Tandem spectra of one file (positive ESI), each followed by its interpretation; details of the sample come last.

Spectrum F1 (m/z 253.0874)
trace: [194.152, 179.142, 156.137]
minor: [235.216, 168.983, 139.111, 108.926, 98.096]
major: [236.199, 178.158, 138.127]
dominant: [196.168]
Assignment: Low-mass fragments fit 139.111 C9H15O+. No confident formula. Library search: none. It comes off at 10.3 min.

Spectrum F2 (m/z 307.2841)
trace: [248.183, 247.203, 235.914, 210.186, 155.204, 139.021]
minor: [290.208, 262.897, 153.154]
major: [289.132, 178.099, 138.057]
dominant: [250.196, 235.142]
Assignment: Composition C18H35N4+; not identified further. A better scan would help confirm this. Some main peaks are unassigned, so the spectrum may be mixed. It comes off at 8.0 min.

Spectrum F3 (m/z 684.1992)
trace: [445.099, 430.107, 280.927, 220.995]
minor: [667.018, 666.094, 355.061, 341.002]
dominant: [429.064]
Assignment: Reads as siloxane background ion. A better scan would help confirm this. (p = 0.93). It comes off at 9.4 min.

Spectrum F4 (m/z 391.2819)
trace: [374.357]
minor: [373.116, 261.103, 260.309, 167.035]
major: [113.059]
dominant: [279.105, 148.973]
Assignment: Best ion formula, uncertain: C24H39O4+. Some main peaks are unassigned, so the spectrum may be mixed. It comes off at 7.8 min.

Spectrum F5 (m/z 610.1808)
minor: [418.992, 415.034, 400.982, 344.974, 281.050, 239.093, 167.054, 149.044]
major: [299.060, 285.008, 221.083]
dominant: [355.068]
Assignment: Reads as siloxane background ion. (p = 0.95). It comes off at 6.7 min.

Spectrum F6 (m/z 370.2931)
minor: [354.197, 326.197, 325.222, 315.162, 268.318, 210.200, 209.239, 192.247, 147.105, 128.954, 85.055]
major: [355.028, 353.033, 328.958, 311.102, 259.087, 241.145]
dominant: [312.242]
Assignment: Best ion formula, uncertain: C21H40NO4+. A better scan would help confirm this. Some main peaks are unassigned, so the spectrum may be mixed. It comes off at 10.2 min.

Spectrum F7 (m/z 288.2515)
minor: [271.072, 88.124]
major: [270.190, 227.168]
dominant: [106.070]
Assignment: Best ion formula, uncertain: C16H34NO3+. A better scan would help confirm this. Some main peaks are unassigned, so the spectrum may be mixed. It comes off at 7.4 min.

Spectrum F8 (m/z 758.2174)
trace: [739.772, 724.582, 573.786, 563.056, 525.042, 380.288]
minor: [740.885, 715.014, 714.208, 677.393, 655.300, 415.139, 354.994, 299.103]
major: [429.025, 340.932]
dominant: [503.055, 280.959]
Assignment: Reads as siloxane background ion. A better scan would help confirm this. (p = 0.93). It comes off at 7.9 min.

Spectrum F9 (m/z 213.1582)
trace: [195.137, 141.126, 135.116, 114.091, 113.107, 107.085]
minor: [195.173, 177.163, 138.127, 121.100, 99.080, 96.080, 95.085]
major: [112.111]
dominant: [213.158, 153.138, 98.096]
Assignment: Ion C11H21N2O2+, likely [M+H]+ of C11H20N2O2; structure open. (p = 0.87). It comes off at 6.0 min.
Peak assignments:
m/z 95.085 C7H11+ (C4H10N2O2 lost)
m/z 96.080 C6H10N+ (C5H11NO2 lost)
m/z 98.096 C6H12N+ (C5H9NO2 lost)
m/z 99.080 C6H11O+ (C5H10N2O lost)
m/z 112.111 C7H14N+ (C4H7NO2 lost)
m/z 113.107 C6H13N2+ (C5H8O2 lost)
m/z 114.091 C6H12NO+ (C5H9NO lost)
m/z 121.100 C9H13+ (C2H8N2O2 lost)
m/z 135.116 C10H15+ (CH6N2O2 lost)
m/z 138.127 C9H16N+ (C2H5NO2 lost)
m/z 141.126 C9H17O+ (C2H4N2O lost)
m/z 153.138 C9H17N2+ (C2H4O2 lost)
m/z 213.158 C11H21N2O2+ precursor

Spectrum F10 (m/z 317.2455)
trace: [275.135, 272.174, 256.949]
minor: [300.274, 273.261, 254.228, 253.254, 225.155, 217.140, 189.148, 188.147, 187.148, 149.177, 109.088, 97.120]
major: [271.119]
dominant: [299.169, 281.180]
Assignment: Composition C21H33O2+; not identified further. A better scan would help confirm this. Some main peaks are unassigned, so the spectrum may be mixed. It comes off at 8.8 min.

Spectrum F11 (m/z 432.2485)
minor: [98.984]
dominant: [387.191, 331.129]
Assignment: Losses from the precursor: C2H7N to 387.191. Ranked ion formulas (unconfirmed): C21H39NO6P+ 0.25. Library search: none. It comes off at 8.8 min.

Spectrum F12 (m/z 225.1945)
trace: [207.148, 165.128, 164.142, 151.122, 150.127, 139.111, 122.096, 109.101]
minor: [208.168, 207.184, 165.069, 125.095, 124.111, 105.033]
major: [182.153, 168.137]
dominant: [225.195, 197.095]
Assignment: Ion C13H25N2O+, likely [M+H]+ of C13H24N2O; structure open. A better scan would help confirm this. (p = 0.73). It comes off at 8.1 min.
Peak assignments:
m/z 105.033 C7H5O+ (C6H20N2 lost)
m/z 122.096 C8H12N+ (C5H13NO lost)
m/z 124.111 C8H14N+ (C5H11NO lost)
m/z 125.095 C8H13O+ (C5H12N2 lost)
m/z 139.111 C9H15O+ (C4H10N2 lost)
m/z 150.127 C10H16N+ (C3H9NO lost)
m/z 164.142 C11H18N+ (C2H7NO lost)
m/z 168.137 C10H18NO+ (C3H7N lost)
m/z 182.153 C11H20NO+ (C2H5N lost)
m/z 207.184 C13H23N2+ (H2O lost)
m/z 208.168 C13H22NO+ (NH3 lost)
m/z 225.195 C13H25N2O+ precursor

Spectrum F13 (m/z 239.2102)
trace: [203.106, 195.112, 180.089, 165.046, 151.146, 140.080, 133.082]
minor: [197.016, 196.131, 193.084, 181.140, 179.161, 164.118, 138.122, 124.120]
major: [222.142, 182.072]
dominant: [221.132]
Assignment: Composition C14H27N2O+; not identified further. A better scan would help confirm this. Some main peaks are unassigned, so the spectrum may be mixed. It comes off at 12.2 min.

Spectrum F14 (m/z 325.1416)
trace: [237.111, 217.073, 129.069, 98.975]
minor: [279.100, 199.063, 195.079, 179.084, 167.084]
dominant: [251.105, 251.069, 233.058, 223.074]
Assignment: Ion C20H21O4+, likely [M+H]+ of C20H20O4; structure open. (p = 0.95). It comes off at 10.0 min.
Peak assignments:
m/z 129.069 C10H9+ (C10H12O4 lost)
m/z 167.084 C13H11+ (C7H10O4 lost)
m/z 179.084 C14H11+ (C6H10O4 lost)
m/z 195.079 C14H11O+ (C6H10O3 lost)
m/z 223.074 C15H11O2+ (C5H10O2 lost)
m/z 237.111 C13H17O4+ (C7H4 lost)
m/z 251.069 C16H11O3+ (C4H10O lost)
m/z 251.105 C17H15O2+ (C3H6O2 lost)
m/z 279.100 C18H15O3+ (C2H6O lost)
Chance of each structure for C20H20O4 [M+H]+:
diethyl (E)-2,3-diphenylbut-2-enedioate, CCOC(=O)C(=C(C(=O)OCC)c1ccccc1)c1ccccc1 0.31
something else 0.69

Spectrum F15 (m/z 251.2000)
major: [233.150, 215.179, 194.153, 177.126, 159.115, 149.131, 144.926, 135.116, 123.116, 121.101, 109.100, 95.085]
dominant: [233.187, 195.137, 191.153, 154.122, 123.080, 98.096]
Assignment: Best ion formula, uncertain: C16H27O2+. (p = 0.79). It comes off at 6.0 min.
Peak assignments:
m/z 95.085 C7H11+ (C9H16O2 lost)
m/z 109.100 C8H13+ (C8H14O2 lost)
m/z 121.101 C9H13+ (C7H14O2 lost)
m/z 123.080 C8H11O+ (C8H16O lost)
m/z 123.116 C9H15+ (C7H12O2 lost)
m/z 135.116 C10H15+ (C6H12O2 lost)
m/z 149.131 C11H17+ (C5H10O2 lost)
m/z 177.126 C12H17O+ (C4H10O lost)
m/z 195.137 C12H19O2+ (C4H8 lost)
m/z 215.179 C16H23+ (2 H2O lost)

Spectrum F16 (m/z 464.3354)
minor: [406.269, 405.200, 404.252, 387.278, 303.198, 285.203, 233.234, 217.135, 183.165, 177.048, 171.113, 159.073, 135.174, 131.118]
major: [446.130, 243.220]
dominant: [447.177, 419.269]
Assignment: Low-mass fragments fit 131.118 C6H15N2O+. No confident formula. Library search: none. It comes off at 12.8 min.

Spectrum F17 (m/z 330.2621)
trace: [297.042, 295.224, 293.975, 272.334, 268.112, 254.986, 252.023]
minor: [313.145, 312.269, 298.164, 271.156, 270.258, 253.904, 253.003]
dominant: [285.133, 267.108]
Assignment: Best ion formula, uncertain: C18H36NO4+. A better scan would help confirm this. Some main peaks are unassigned, so the spectrum may be mixed. It comes off at 6.2 min.

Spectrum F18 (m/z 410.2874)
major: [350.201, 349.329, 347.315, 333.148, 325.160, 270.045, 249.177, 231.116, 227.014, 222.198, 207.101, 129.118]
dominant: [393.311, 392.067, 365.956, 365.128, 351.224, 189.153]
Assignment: Best ion formula, uncertain: C23H40NO5+. Some main peaks are unassigned, so the spectrum may be mixed. It comes off at 7.2 min.

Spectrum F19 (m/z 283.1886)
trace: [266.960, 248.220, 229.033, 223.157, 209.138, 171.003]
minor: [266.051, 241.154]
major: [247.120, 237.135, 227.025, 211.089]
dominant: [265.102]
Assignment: Best ion formula, uncertain: C16H27O4+. A better scan would help confirm this. Some main peaks are unassigned, so the spectrum may be mixed. It comes off at 6.6 min.

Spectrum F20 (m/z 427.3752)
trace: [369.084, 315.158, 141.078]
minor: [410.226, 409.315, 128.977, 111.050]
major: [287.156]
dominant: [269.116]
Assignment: Composition C26H51O4+; not identified further. A better scan would help confirm this. Some main peaks are unassigned, so the spectrum may be mixed. It comes off at 6.3 min.

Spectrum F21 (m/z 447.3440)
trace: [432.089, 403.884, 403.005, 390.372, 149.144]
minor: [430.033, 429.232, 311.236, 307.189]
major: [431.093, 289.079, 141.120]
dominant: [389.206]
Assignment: Best ion formula, uncertain: C28H47O4+. Some main peaks are unassigned, so the spectrum may be mixed. It comes off at 11.5 min.

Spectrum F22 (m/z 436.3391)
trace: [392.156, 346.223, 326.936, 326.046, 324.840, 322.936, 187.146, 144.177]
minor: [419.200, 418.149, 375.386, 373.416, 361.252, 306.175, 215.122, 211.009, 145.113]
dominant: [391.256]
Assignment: Best ion formula, uncertain: C26H46NO4+. Some main peaks are unassigned, so the spectrum may be mixed. It comes off at 8.4 min.

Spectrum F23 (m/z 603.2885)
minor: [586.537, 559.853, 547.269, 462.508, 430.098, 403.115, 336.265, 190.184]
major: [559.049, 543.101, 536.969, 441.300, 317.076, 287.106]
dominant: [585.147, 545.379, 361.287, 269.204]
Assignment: Best ion formula, uncertain: C34H44NaO8+. Some main peaks are unassigned, so the spectrum may be mixed. It comes off at 11.6 min.

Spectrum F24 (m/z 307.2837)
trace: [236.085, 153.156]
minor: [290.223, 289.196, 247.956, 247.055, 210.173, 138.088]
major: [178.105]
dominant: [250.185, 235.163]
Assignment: Composition C18H35N4+; not identified further. A better scan would help confirm this. Some main peaks are unassigned, so the spectrum may be mixed. It comes off at 11.9 min.

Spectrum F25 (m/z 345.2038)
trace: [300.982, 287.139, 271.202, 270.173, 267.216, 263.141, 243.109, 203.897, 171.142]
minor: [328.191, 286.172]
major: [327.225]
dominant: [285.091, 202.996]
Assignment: Composition C21H29O4+; not identified further. A better scan would help confirm this. Some main peaks are unassigned, so the spectrum may be mixed. It comes off at 8.2 min.

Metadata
Organism or sample type: Mus musculus
Run details: material: lung; method: LC-MS/MS lipidomics, HSS T3 column, Velos Orbitrap, positive mode; strain: C57BL/6J
Title: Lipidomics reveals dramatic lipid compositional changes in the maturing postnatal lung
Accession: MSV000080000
